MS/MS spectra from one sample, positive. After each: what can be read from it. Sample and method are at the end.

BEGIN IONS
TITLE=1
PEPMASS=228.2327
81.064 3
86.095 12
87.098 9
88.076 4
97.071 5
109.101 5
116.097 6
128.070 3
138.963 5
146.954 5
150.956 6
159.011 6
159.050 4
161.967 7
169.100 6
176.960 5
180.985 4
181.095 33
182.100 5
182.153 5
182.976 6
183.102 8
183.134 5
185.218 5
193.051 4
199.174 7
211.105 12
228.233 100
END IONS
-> Fragments with one fitting formula: 88.076 C4H10NO+, 86.095 C5H12N+. No confident formula. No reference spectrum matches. Eluted at 5.3 min.

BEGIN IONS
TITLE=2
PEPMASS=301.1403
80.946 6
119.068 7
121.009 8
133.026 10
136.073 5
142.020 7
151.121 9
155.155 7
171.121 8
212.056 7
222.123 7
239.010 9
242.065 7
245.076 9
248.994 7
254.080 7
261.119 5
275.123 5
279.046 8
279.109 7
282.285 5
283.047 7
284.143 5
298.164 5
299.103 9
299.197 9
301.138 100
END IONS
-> Ion formula probably C16H22NaO4+. This scan alone may not settle the call. Eluted at 5.0 min.

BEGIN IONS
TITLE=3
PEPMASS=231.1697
84.078 5
86.095 100 C5H12N+ (C6H11NO3 lost)
91.049 5 C2H7N2O2+ (C9H16O lost)
110.065 6
118.091 10
133.988 10
170.942 6
178.090 7
193.013 5
198.004 7
207.024 7
210.091 8
211.145 10
220.042 7
220.232 10
229.098 9
231.173 23
END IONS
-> Likely formula C11H22N2O3 ([M+H]+, ion C11H23N2O3+). Likely class: Carboxylic acids and derivatives. This scan alone may not settle the call. (p = 0.91). Eluted at 4.9 min.

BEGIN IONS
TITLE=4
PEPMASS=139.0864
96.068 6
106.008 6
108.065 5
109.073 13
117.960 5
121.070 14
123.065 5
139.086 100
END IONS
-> The ion is C7H11N2O+. This scan alone may not settle the call. Eluted at 6.1 min.

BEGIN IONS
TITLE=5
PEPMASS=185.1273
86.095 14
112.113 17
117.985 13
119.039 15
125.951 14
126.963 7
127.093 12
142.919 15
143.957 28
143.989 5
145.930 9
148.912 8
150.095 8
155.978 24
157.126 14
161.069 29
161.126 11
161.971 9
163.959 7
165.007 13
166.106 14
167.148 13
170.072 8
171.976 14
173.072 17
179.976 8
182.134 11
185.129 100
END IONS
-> Ion formula probably C9H17N2O2+. This scan alone may not settle the call. Some main peaks are unassigned, so the spectrum may be mixed. Eluted at 5.5 min.

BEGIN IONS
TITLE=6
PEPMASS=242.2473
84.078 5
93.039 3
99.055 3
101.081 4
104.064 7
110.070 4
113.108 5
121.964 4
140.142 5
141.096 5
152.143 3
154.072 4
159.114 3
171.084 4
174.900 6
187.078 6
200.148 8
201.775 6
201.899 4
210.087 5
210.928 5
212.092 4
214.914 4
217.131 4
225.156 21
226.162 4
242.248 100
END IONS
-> Fragments with one fitting formula: 140.142 C9H18N+. No confident formula. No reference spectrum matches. Eluted at 6.0 min.

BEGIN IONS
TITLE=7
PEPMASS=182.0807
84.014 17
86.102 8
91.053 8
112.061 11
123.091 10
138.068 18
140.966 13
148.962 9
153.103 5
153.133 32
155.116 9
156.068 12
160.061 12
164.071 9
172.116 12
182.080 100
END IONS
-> Ion formula probably C9H12NO3+. This scan alone may not settle the call. Eluted at 5.3 min.

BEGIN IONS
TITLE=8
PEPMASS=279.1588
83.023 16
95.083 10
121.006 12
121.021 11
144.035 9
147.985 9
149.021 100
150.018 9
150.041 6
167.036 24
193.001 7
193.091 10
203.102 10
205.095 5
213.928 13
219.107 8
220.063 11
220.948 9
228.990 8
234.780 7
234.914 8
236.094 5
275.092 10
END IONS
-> Ion formula probably C16H23O4+. Some main peaks are unassigned, so the spectrum may be mixed. Eluted at 5.0 min.

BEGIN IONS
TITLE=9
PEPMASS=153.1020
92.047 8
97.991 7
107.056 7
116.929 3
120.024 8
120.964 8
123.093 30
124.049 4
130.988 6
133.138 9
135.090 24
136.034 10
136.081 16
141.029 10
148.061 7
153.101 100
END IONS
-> The ion is C8H13N2O+. This scan alone may not settle the call. Eluted at 5.2 min.

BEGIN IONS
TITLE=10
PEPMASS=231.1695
86.095 100 C5H12N+ (C6H11NO3 lost)
118.024 11
132.079 8 C9H10N+ (C2H13NO3 lost)
156.115 8
165.941 6
168.132 11
181.103 15
183.095 7
185.156 7
188.975 11
194.022 7
195.126 8
196.122 11
198.040 11
198.082 8
210.058 11
211.147 10
213.104 8
231.169 58 C11H23N2O3+ (precursor)
END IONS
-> [M+H]+ of C11H22N2O3; probably ValylIsoleucine, CCC(C)C(NC(=O)C(N)C(C)C)C(=O)O or a near isomer. Likely class: Carboxylic acids and derivatives. This scan alone may not settle the call. (p = 0.72). Eluted at 5.4 min.

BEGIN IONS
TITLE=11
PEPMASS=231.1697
85.100 6 C6H13+ (C5H10N2O3 lost)
86.095 100 C5H12N+ (C6H11NO3 lost)
130.998 6
139.088 7
147.113 4 C6H15N2O2+ (C5H8O lost)
182.099 4
193.134 5
212.134 3
213.031 5
228.985 5
231.173 16
END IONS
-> Likely formula C11H22N2O3 ([M+H]+, ion C11H23N2O3+). Likely class: Carboxylic acids and derivatives. (p = 0.79). Eluted at 6.0 min.

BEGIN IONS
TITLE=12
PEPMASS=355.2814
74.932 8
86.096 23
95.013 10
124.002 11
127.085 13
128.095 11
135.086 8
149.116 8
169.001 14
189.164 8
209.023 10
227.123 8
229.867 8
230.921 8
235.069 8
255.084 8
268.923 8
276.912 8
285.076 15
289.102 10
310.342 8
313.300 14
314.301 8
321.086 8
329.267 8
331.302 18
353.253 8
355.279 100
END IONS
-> Fragments with one fitting formula: 149.116 C7H17O3+, 95.013 C5H3O2+, 86.096 C5H12N+. No confident formula. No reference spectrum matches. Eluted at 5.9 min.

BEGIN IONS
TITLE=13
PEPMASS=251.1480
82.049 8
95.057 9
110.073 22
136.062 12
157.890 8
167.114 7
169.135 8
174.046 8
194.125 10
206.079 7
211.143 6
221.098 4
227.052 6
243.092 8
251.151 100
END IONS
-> Ion formula probably C12H19N4O2+. This scan alone may not settle the call. Eluted at 6.0 min.

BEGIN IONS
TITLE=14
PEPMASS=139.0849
83.059 4 C4H7N2+ (C3H4O lost)
109.050 6
109.077 16 C6H9N2+ (CH2O lost)
121.075 26 C7H9N2+ (H2O lost)
122.023 4
122.060 2 C7H8NO+ (NH3 lost)
122.075 6
124.050 2
139.086 100 C7H11N2O+ (precursor)
END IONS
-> Likely formula C7H10N2O ([M+H]+, ion C7H11N2O+). (p = 0.89). Eluted at 5.0 min.
Structure candidates for C7H10N2O [M+H]+, most likely first: 22% 2-(3-methylpyrazin-2-yl)ethanol, Cc1nccnc1CCO; 21% 2-(6-methylpyrazin-2-yl)ethanol, Cc1cncc(CCO)n1; 5% 2-(5-methylpyrazin-2-yl)ethanol, Cc1cnc(CCO)cn1; 3% 3-(2-methyl-1H-imidazol-5-yl)prop-2-en-1-ol, Cc1ncc(C=CCO)[nH]1; 49% other

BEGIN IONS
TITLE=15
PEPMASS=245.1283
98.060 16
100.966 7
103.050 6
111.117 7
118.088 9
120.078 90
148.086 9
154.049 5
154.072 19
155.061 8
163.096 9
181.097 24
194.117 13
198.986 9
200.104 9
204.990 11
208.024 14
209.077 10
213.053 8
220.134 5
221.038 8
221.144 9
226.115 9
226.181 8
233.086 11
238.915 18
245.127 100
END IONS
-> Ion formula probably C14H17N2O2+. Eluted at 6.1 min.

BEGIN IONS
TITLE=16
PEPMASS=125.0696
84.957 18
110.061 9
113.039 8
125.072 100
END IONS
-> Ion formula probably C6H9N2O+. May be an in-source fragment. Eluted at 4.9 min.

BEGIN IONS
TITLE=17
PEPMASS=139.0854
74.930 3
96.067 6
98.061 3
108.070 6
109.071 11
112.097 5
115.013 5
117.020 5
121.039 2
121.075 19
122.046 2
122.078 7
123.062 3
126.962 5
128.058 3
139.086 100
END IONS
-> The ion is C7H11N2O+. This scan alone may not settle the call. Eluted at 5.6 min.

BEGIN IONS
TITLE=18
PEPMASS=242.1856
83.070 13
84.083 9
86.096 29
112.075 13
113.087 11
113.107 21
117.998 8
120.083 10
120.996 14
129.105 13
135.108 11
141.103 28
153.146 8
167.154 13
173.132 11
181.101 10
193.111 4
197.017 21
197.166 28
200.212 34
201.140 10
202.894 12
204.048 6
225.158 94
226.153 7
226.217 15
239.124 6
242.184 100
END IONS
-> Ion formula probably C12H24N3O2+. This scan alone may not settle the call. Eluted at 5.4 min.

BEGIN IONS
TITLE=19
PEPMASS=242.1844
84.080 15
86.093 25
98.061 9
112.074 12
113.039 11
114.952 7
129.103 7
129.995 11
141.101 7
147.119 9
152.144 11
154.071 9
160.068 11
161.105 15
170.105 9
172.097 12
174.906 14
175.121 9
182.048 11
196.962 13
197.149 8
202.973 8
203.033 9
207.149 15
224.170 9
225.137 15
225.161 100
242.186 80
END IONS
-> Ion formula probably C12H24N3O2+. This scan alone may not settle the call. Eluted at 5.9 min.

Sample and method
Organism listed for the study: Escherichia coli
Mass spectrometer: maXis 4G
This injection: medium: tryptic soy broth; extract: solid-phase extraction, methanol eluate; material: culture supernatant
Title: AMG Bloom Attack
Repository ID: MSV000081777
